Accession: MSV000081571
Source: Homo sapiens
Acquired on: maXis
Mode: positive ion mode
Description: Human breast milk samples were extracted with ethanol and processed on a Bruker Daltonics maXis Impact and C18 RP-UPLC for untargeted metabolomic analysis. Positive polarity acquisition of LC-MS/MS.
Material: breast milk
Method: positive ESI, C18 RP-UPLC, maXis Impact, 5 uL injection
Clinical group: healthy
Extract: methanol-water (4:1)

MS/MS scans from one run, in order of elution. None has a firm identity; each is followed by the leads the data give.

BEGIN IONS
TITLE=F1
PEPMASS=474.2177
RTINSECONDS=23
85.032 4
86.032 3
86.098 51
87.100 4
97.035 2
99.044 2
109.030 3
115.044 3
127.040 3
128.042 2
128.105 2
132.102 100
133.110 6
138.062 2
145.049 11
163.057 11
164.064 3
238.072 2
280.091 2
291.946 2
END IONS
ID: Best ion formula, uncertain: C18H36NO13+. Another ion of the same compound would help confirm this.
Fragment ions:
  145.049 C6H9O4+
  132.102 C6H14NO2+

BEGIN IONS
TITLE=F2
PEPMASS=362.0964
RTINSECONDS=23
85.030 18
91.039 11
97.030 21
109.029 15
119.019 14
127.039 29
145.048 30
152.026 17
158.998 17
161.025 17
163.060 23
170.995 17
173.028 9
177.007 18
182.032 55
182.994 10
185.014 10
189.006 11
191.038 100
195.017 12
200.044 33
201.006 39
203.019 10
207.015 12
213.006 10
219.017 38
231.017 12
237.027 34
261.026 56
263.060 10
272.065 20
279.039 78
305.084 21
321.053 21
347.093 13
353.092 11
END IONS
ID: Precursor loses C6H10O5 to 200.044, C6H12O6 to 182.032. By mass alone: 109.029 C6H5O2+, 91.039 C3H7O3+.

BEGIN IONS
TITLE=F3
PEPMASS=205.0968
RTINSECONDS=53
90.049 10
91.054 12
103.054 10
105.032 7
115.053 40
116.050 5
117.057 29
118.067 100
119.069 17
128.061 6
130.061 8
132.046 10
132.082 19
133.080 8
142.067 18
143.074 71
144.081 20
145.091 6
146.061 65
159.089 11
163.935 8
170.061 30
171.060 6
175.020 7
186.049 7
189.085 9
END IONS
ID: Likely formula C11H12N2O2 ([M+H]+, ion C11H13N2O2+). This scan alone may not settle the call.
Fragment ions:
  170.061 C11H8NO+ loss of H2O + NH3
  146.061 C9H8NO+ loss of C2H5NO
  144.081 C10H10N+ loss of CH3NO2
  143.074 C10H9N+•
  117.057 C8H7N+•
  116.050 C8H6N+ loss of C3H7NO2
  115.053 C9H7+ loss of C2H6N2O2
  103.054 C8H7+ loss of C3H6N2O2
  91.054 C7H7+ loss of C4H6N2O2
Chance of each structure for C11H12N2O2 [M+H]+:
  Tryptophan, NC(Cc1c[nH]c2ccccc12)C(=O)O 0.30
  other 0.70

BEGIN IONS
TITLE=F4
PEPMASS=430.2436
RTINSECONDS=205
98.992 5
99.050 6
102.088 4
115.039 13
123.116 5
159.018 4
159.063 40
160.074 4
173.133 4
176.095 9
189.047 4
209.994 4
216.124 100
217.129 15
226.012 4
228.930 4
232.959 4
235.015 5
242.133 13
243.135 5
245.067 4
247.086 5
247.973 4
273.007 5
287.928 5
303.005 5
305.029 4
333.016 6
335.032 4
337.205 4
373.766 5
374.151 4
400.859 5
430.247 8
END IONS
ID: Best ion formula, uncertain: C21H36NO8+. This scan alone may not settle the call.
Fragment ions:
  430.247 C21H36NO8+ (precursor)
  216.124 C10H18NO4+
  123.116 C9H15+
  115.039 C5H7O3+

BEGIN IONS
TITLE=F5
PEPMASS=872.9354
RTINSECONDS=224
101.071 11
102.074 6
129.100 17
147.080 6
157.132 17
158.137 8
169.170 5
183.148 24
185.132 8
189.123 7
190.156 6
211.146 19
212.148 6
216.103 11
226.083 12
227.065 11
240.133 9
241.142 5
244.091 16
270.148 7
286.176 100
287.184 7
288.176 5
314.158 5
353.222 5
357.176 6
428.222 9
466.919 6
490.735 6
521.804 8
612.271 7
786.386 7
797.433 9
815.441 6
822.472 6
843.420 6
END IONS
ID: By mass alone: 169.170 C10H21N2+, 101.071 C4H9N2O+.

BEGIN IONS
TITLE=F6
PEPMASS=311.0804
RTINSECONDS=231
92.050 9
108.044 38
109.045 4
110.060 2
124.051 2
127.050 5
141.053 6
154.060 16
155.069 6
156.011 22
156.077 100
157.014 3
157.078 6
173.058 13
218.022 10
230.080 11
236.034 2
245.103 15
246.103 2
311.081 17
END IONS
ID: [M+H]+ of C12H14N4O4S, probably Sulfadimethoxine, COc1cc(NS(=O)(=O)c2ccc(N)cc2)nc(OC)n1. Class: Benzene and substituted derivatives.
Fragment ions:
  311.081 C12H15N4O4S+ (precursor)
  245.103 C12H13N4O2+ loss of H2O2S
  230.080 C11H10N4O2+•
  218.022 C6H8N3O4S+ from *S(=O)(=O)Nc1cc(OC)nc(OC)n1
  173.058 C9H7N3O+•
  156.077 C6H10N3O2+ from *Nc1cc(OC)nc(OC)n1
  156.011 C6H6NO2S+ from *S(=O)(=O)c1ccc(N)cc1
  154.060 C6H8N3O2+ from *Nc1cc(OC)nc(OC)n1
  127.050 C5H7N2O2+ loss of C7H8N2O2S
  108.044 C6H6NO+
  92.050 C6H6N+ from *c1ccc(N)cc1
Chance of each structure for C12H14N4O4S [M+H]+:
  Sulfadimethoxine, COc1cc(NS(=O)(=O)c2ccc(N)cc2)nc(OC)n1 0.78
  sulphamoprine, COc1cc(OC)nc(NS(=O)(=O)c2ccc(N)cc2)n1 0.09
  Sulfadoxine, COc1ncnc(NS(=O)(=O)c2ccc(N)cc2)c1OC 0.05
  other 0.08

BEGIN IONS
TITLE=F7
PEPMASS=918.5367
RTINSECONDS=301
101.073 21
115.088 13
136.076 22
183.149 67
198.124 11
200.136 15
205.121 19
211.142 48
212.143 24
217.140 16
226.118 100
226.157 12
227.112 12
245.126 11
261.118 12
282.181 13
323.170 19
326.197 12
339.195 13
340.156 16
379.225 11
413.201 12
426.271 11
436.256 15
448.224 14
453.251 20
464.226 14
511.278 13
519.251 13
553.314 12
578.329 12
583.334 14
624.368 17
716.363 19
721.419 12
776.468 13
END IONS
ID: By mass alone: 136.076 C8H10NO+. Commonly read as 136.076 (tyrosine immonium), though other structures fit.

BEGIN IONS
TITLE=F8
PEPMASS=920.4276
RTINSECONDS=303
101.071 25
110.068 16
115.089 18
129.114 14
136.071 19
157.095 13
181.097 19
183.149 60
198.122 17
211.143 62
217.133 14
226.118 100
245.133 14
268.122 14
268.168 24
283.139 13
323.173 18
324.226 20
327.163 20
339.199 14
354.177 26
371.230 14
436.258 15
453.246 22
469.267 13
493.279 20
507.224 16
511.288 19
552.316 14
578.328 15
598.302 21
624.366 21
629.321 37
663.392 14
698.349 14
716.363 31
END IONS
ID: By mass alone: 101.071 C4H9N2O+.

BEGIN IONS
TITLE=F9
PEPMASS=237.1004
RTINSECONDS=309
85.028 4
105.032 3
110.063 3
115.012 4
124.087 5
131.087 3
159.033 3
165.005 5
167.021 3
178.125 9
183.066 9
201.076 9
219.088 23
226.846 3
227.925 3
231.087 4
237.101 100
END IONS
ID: By mass alone: 85.028 C4H5O2+.

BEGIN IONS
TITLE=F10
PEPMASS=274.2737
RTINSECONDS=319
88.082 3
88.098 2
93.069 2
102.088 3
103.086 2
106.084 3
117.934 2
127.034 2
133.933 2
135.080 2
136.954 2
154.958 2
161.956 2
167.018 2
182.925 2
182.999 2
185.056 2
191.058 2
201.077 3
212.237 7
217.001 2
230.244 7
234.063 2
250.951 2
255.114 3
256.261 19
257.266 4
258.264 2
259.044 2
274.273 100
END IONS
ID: Best ion formula, uncertain: C16H36NO2+.

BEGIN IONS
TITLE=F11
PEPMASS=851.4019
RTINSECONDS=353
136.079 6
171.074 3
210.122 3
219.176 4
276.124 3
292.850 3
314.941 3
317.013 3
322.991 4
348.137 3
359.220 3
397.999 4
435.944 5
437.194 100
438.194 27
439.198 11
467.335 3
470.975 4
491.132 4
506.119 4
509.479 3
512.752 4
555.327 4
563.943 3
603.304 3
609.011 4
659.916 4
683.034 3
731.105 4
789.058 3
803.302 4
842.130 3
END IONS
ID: Best ion formula, uncertain: C48H60NaO12+. This scan alone may not settle the call.
Fragment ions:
  438.194 C31H27NaO+•

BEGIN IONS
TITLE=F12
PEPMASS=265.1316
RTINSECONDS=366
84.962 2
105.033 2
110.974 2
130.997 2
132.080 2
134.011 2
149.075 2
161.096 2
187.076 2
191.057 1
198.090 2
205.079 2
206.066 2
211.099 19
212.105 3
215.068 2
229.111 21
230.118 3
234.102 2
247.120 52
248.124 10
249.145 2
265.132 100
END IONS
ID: Precursor loses H2O to 247.120, 2 H2O to 229.111, 3 H2O to 211.099. Formula candidates: C10H22N2O4P+, score 0.18.

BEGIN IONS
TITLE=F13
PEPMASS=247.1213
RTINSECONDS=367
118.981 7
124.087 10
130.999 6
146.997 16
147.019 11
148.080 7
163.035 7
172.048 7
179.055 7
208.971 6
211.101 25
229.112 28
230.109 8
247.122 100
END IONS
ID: Precursor loses H2O to 229.112, 2 H2O to 211.101. By mass alone: 124.087 C6H10N3+. Formula candidates: C9H19N4O2S+, score 0.14.

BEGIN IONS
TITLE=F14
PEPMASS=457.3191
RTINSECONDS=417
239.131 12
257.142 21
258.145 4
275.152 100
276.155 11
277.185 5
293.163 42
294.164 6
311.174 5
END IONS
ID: Formula candidates: C24H46N2O4P+, score 0.49.

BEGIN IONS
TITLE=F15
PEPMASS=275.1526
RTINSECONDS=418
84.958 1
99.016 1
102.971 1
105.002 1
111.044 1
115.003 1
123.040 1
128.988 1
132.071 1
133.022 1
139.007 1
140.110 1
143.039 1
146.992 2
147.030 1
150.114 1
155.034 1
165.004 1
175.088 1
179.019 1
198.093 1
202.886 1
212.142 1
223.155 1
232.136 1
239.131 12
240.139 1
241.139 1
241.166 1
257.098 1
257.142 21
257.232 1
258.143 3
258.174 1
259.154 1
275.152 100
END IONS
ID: Precursor loses H2O to 257.142, 2 H2O to 239.131.

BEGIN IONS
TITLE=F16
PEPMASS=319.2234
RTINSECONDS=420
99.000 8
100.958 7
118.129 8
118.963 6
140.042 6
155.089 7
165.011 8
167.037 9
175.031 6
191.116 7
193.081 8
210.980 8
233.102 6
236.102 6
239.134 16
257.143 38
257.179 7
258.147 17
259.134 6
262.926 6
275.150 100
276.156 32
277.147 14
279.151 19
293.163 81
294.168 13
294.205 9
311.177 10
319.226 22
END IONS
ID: Best ion formula, uncertain: C18H32NaO3+. Another ion of the same compound would help confirm this. Much of the strong signal is not assigned to this ion.
